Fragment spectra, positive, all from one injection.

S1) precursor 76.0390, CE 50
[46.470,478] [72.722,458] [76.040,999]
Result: Tentative composition C2H6NO2+. This scan alone may not settle the call. It comes off at 7.7 min.

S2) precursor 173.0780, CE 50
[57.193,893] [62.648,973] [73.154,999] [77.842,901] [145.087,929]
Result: Composition C6H14NaO4+; not identified further. This ion alone may not settle the call. Some main peaks are unassigned, so the spectrum may be mixed. It comes off at 7.7 min.

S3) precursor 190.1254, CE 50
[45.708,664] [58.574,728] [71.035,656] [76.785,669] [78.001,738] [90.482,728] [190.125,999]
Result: Composition C9H20NOS+; not identified further. This scan alone may not settle the call. Some main peaks are unassigned, so the spectrum may be mixed. It comes off at 7.7 min.

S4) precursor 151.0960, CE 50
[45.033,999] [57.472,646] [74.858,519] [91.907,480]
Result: Composition C6H15O4+; not identified further. Some main peaks are unassigned, so the spectrum may be mixed. It comes off at 7.7 min.

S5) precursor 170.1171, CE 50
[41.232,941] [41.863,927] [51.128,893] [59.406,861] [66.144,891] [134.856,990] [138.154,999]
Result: Tentative composition C9H16NO2+. This scan alone may not settle the call. Some main peaks are unassigned, so the spectrum may be mixed. It comes off at 7.7 min.

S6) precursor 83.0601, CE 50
[41.646,34] [42.034,999] [C2H4N+ (loss of C2H3N)] [56.369,30] [83.060,274] [C4H7N2+ precursor]
Result: Composition C4H7N2+; not identified further. This scan alone may not settle the call. It comes off at 7.7 min.

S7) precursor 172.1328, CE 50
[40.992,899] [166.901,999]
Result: Composition C9H18NO2+; not identified further. This scan alone may not settle the call. Some main peaks are unassigned, so the spectrum may be mixed. It comes off at 7.7 min.

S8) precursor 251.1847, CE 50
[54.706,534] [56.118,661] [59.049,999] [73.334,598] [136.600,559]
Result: Tentative composition C12H27O5+. This scan alone may not settle the call. Some main peaks are unassigned, so the spectrum may be mixed. It comes off at 7.7 min.

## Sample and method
Mass spectrometer: Thermo Orbitrap Exploris 240
Sample metadata: run type: blank
Data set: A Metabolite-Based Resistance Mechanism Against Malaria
